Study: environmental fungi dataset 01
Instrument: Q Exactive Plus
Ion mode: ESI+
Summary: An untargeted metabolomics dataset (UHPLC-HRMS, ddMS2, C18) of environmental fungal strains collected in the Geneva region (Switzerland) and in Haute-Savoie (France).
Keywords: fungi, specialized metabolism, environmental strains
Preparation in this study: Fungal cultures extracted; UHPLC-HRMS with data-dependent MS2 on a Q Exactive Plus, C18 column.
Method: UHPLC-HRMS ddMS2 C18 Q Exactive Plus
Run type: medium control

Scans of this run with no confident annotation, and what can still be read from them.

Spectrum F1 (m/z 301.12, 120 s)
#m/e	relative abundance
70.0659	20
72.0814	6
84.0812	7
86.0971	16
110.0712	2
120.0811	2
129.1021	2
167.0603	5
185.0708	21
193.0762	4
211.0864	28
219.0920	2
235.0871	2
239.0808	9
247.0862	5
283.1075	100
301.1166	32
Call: Unknown.

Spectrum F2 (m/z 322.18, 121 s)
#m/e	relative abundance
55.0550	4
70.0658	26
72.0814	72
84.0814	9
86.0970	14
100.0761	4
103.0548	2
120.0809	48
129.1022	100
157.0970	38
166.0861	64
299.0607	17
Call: Not annotated.

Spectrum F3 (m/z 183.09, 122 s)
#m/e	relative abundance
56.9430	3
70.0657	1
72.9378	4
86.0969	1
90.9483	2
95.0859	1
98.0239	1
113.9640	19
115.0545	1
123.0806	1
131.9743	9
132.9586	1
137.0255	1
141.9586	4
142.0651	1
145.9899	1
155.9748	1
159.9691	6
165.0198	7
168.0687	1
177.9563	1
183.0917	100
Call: No confident match or formula.

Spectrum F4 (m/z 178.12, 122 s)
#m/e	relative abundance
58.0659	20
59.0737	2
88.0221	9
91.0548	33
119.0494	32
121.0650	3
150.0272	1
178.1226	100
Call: Unassigned.

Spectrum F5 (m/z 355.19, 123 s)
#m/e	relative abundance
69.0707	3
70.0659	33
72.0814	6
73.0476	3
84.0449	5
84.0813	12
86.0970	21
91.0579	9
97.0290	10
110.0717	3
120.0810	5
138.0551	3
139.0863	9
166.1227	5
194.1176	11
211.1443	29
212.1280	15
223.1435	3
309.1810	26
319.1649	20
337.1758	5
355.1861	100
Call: Unassigned.

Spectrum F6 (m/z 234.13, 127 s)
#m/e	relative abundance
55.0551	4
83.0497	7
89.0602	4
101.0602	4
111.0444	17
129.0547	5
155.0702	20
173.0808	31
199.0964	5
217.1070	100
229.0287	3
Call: Not annotated.

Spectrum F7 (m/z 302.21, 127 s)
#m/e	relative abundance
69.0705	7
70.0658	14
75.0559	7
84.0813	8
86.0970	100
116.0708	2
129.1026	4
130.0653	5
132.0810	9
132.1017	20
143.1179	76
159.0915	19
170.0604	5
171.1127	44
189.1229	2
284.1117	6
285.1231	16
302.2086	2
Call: No confident match or formula.

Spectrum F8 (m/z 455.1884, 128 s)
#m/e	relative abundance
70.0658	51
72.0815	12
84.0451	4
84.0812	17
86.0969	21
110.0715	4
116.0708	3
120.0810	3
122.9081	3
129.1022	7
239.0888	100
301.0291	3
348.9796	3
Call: Unassigned.

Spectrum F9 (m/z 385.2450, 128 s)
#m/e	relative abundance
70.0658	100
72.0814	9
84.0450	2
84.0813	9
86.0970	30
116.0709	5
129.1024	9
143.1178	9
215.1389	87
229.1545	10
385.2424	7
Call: No annotation.

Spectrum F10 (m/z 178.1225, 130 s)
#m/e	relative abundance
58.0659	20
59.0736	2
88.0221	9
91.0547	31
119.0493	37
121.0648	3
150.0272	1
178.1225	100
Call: No annotation.

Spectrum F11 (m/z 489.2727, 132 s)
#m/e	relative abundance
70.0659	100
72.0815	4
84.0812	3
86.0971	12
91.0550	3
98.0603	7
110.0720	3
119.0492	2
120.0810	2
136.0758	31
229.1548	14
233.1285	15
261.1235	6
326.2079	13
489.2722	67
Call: Not annotated.

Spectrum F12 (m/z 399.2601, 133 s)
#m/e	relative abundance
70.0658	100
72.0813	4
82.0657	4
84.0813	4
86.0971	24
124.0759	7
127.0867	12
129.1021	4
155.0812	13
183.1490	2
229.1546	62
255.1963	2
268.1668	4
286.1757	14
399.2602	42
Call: Unassigned.

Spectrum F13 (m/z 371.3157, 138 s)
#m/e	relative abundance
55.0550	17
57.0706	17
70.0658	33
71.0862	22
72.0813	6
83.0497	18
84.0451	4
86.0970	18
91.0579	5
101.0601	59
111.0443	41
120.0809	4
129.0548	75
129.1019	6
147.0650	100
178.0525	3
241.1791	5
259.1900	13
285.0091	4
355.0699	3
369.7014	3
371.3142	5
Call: No annotation.

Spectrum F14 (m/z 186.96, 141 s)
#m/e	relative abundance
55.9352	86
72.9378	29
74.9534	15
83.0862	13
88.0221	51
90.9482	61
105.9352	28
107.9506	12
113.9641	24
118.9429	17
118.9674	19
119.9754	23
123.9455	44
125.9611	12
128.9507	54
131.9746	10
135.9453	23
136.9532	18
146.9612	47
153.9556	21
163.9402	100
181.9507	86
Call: Reads as inorganic or metal-containing ion.

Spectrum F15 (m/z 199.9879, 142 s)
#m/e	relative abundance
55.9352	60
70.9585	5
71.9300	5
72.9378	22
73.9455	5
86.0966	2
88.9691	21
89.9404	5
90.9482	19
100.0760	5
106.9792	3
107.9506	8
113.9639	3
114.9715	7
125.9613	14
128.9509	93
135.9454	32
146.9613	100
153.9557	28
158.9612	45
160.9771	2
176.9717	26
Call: Reads as inorganic or metal-containing ion.

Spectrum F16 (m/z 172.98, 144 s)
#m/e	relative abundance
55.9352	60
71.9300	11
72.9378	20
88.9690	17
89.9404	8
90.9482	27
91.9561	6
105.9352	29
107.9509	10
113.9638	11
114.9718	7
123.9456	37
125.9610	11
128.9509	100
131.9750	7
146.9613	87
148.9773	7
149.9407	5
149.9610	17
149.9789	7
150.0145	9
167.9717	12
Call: Reads as inorganic or metal-containing ion.

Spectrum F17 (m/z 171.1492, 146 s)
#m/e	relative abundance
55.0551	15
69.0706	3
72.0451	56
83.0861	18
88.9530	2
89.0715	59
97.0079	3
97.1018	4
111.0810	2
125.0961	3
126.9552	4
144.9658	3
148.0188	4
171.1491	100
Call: Unassigned.

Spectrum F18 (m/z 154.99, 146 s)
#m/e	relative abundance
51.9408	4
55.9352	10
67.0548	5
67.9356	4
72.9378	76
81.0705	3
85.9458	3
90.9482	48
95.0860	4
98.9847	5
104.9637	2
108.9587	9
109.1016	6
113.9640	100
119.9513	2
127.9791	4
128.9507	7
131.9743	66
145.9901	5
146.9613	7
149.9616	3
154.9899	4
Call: Reads as inorganic or metal-containing ion.

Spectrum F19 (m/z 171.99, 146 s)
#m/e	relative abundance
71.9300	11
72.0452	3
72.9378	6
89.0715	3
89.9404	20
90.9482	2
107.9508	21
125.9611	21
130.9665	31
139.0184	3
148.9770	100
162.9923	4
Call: Reads as inorganic or metal-containing ion.

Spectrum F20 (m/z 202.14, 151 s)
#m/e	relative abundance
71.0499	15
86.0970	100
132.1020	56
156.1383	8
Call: Not annotated.

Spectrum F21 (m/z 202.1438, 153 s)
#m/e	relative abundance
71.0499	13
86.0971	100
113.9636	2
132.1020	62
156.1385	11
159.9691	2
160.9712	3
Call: Unknown.

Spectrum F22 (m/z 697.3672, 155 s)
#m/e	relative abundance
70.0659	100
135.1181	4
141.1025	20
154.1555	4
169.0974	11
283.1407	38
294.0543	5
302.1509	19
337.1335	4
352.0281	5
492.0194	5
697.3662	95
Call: No confident match or formula.
